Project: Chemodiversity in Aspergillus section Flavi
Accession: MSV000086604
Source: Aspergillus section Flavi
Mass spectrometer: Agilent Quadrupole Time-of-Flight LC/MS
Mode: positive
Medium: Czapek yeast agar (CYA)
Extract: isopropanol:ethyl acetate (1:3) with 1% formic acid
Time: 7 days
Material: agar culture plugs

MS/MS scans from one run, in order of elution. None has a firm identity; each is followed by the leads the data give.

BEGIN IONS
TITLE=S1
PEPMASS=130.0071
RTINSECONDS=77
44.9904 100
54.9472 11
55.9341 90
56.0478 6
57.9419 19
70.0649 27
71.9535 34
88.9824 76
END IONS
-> Reads as inorganic or metal-containing ion.

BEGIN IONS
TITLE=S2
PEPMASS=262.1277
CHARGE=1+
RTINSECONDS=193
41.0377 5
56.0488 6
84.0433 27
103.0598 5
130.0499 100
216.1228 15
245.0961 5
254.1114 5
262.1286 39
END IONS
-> C11H20NO6+; most likely C11H19NO6 as [M+H]+. No structure assigned. Class: Carboxylic acids and derivatives. A better scan would help confirm this.
Peak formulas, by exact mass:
- m/z 41.0377 C3H5+
- m/z 56.0488 C3H6N+
- m/z 84.0433 C4H6NO+ loss of C7H14O5
- m/z 130.0499 C5H8NO3+ loss of C6H12O3
- m/z 216.1228 C10H18NO4+ loss of CH2O2
- m/z 262.1286 precursor
Candidates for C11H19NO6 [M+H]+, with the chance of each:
- CC(C)CC(O)C(=O)NC(CCC(=O)O)C(=O)O (0.12)
- O=C(O)CCC(NC(=O)CCCCCO)C(=O)O (in silico) (0.08)
- other (0.80)

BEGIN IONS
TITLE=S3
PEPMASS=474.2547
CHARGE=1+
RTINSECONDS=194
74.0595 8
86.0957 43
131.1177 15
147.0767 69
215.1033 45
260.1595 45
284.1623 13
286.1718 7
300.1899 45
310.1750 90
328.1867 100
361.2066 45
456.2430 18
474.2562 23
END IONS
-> Ion formula probably C20H36N5O8+.
Peak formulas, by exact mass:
- m/z 74.0595 C3H8NO+
- m/z 86.0957 C5H12N+
- m/z 131.1177 C6H15N2O+
- m/z 147.0767 C5H11N2O3+
- m/z 215.1033 C9H15N2O4+
- m/z 260.1595 C11H22N3O4+
- m/z 284.1623 C15H24O5+•
- m/z 286.1718 C8H24N5O6+ loss of C12H12O2
- m/z 310.1750 C15H24N3O4+ loss of C5H12N2O4
- m/z 328.1867 C15H26N3O5+ loss of C5H10N2O3
- m/z 361.2066 C15H29N4O6+ loss of C5H7NO2
- m/z 456.2430 C20H34N5O7+ loss of H2O
- m/z 474.2562 precursor

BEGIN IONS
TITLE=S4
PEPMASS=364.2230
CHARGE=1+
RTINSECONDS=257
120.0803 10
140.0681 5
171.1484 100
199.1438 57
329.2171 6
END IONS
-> [M+H]+ of C19H29N3O4; a weak lead is Val-Val-Phe, CC(C)C(N)C(=O)NC(C(=O)NC(Cc1ccccc1)C(=O)O)C(C)C or something close to it.
Peak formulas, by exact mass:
- m/z 120.0803 C8H10N+
- m/z 171.1484 C9H19N2O+ loss of C10H11NO3
- m/z 199.1438 C10H19N2O2+ loss of C9H11NO2
Candidates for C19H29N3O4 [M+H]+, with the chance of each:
- Val-Val-Phe, CC(C)C(N)C(=O)NC(C(=O)NC(Cc1ccccc1)C(=O)O)C(C)C (0.43)
- other (0.57)

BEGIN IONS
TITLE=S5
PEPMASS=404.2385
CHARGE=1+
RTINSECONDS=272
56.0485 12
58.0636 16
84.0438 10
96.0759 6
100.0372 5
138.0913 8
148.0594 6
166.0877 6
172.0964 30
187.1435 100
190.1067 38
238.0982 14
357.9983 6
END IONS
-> Small ions: 138.0913 C8H12NO+, 84.0438 C4H6NO+. Formula candidates: C18H34N3O7+, score 0.11. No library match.

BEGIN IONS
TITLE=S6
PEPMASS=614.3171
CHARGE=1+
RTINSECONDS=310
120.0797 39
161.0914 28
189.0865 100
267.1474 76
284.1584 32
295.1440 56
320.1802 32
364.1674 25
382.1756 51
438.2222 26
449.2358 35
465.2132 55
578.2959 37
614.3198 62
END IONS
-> Ion formula probably C31H44N5O8+.
Peak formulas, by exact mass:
- m/z 120.0797 C8H10N+
- m/z 161.0914 C6H13N2O3+
- m/z 189.0865 C7H13N2O4+
- m/z 295.1440 C18H19N2O2+
- m/z 320.1802 C13H26N3O6+
- m/z 364.1674 C23H24O4+•
- m/z 382.1756 C21H24N3O4+
- m/z 438.2222 C21H32N3O7+ loss of C10H12N2O
- m/z 465.2132 C25H29N4O5+ loss of C6H15NO3
- m/z 578.2959 C31H40N5O6+ loss of 2 H2O
- m/z 614.3198 precursor

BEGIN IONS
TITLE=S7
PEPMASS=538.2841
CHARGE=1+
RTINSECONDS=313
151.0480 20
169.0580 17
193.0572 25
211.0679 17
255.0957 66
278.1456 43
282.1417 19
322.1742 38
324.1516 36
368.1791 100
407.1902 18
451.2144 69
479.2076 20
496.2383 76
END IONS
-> Ion formula probably C23H41N5NaO8+. Another ion of the same compound would help confirm this.
Peak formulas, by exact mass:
- m/z 151.0480 C5H8N2NaO2+
- m/z 169.0580 C5H10N2NaO3+
- m/z 278.1456 C9H20N5O5+
- m/z 368.1791 C15H27N3NaO6+ loss of C8H14N2O2
- m/z 407.1902 C17H28N4NaO6+ loss of C6H13NO2
- m/z 451.2144 C19H32N4NaO7+ loss of C4H9NO
- m/z 496.2383 C20H35N5NaO8+ loss of C3H6

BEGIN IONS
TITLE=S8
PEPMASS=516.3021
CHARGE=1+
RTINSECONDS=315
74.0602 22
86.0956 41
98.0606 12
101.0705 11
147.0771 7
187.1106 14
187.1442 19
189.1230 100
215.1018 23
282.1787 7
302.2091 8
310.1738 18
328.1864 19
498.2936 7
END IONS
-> C23H42N5O8+; most likely C23H41N5O8 as [M+H]+. No structure assigned.
Peak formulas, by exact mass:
- m/z 74.0602 C3H8NO+
- m/z 86.0956 C5H12N+
- m/z 98.0606 C5H8NO+
- m/z 101.0705 C4H9N2O+
- m/z 147.0771 C5H11N2O3+
- m/z 187.1106 C13H15O+
- m/z 187.1442 C9H19N2O2+
- m/z 189.1230 C8H17N2O3+
- m/z 215.1018 C9H15N2O4+
- m/z 328.1864 C15H26N3O5+ loss of C8H16N2O3
- m/z 498.2936 C23H40N5O7+ loss of H2O
Candidates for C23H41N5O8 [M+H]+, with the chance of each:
- CC(C)CC(NC(=O)C(CC(C)C)NC(=O)C(CC(=O)O)NC(=O)C(N)C(C)C)C(=O)NCC(=O)O (0.13)
- CC(C)CC(NC(=O)C(CC(C)C)NC(=O)C(CCC(=O)O)NC(=O)C(C)(C)N)C(=O)NCC(=O)O (in silico) (0.09)
- other (0.78)
